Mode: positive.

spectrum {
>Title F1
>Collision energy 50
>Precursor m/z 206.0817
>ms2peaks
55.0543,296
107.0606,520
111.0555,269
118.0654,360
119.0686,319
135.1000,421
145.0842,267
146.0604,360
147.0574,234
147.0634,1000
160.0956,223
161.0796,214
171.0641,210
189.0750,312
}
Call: Ion formula probably C11H12NO3+. A better scan would help confirm this. Some main peaks are unassigned, so the spectrum may be mixed.

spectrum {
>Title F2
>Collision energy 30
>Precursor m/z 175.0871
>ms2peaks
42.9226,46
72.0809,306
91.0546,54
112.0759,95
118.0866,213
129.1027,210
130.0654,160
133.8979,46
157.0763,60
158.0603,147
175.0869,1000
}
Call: Ion formula probably C10H11N2O+. A better scan would help confirm this.

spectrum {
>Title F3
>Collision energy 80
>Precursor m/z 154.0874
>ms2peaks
43.0180,43 = C2H3O+ (C6H9NO lost)
55.0543,68 = C4H7+ (C4H5NO2 lost)
56.0496,51 = C3H6N+ (C5H6O2 lost)
70.0653,217 = C4H8N+ (C4H4O2 lost)
84.0809,1000 = C5H10N+ (C3H2O2 lost)
98.0966,23
126.0919,22
136.0956,21
}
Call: Ion formula C8H12NO2+; adduct and structure open.
Structure candidates for C8H13NO3 [M+H-H2O]+, most likely first: 1-acetylpiperidine-2-carboxylic acid, CC(=O)N1CCCCC1C(=O)O 0.21 | other 0.79

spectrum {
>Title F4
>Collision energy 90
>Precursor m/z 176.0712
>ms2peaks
51.0743,194
61.8926,189
72.0809,241
74.0286,183
94.8844,203
103.0542,376 = C8H7+ (C2H3NO2 lost)
105.0706,237 = C8H9+ (C2HNO2 lost)
110.9220,193
118.0654,199 = C8H8N+ (C2H2O2 lost)
130.0655,1000 = C9H8N+ (CH2O2 lost)
}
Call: Likely formula C10H9NO2 ([M+H]+, ion C10H10NO2+). A better scan would help confirm this.
Structure candidates for C10H9NO2 [M+H]+, most likely first: Indole-3-acetic acid, O=C(O)Cc1c[nH]c2ccccc12 0.13 | other 0.87

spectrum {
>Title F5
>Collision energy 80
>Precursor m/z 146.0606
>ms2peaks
40.9588,112
54.0850,110
77.0388,135 = C6H5+ (C3H3NO lost)
77.0805,106
91.0544,713 = C7H7+ (C2HNO lost)
105.0447,135
115.0257,107
117.0576,187 = C8H7N+•
118.0654,564 = C8H8N+ (CO lost)
128.0499,438 = C9H6N+ (H2O lost)
141.9831,95
146.0604,1000 = C9H8NO+ precursor
}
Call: Ion formula probably C9H8NO+. Possibly formed in the source.

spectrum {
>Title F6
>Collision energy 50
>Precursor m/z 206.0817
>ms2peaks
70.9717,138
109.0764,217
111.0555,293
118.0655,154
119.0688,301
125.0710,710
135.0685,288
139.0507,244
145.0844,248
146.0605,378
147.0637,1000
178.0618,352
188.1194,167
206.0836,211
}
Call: Ion formula probably C11H12NO3+. A better scan would help confirm this. Some main peaks are unassigned, so the spectrum may be mixed.

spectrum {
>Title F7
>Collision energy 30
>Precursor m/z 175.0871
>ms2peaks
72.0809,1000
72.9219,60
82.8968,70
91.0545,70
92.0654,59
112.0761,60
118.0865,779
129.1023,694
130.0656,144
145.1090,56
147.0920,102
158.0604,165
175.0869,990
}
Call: Ion formula C10H11N2O+; adduct and structure open. A better scan would help confirm this.

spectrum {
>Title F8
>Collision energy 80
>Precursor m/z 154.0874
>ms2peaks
43.0180,37
55.0543,406 = C4H7+ (C4H5NO2 lost)
56.0496,72 = C3H6N+ (C5H6O2 lost)
70.0653,320 = C4H8N+ (C4H4O2 lost)
80.0496,23
83.0857,25
84.0809,1000 = C5H10N+ (C3H2O2 lost)
98.0478,25
98.0966,97 = C6H12N+ (C2O2 lost)
126.0916,44 = C7H12NO+ (CO lost)
}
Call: Likely formula C8H11NO2 ([M+H]+, ion C8H12NO2+).

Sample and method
Organism or sample type: Bacteroides uniformis
MS platform: Thermo Orbitrap Exploris 480
Preparation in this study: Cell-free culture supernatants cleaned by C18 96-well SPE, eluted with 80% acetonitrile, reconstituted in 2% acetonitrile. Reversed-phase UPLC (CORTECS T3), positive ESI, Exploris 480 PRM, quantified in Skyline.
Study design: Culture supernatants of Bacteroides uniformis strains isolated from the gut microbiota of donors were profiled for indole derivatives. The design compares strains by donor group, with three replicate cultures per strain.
Material: culture supernatant
Strain: strain F8
Medium: tryptic soy broth
Sample: condition: MECFS
Title: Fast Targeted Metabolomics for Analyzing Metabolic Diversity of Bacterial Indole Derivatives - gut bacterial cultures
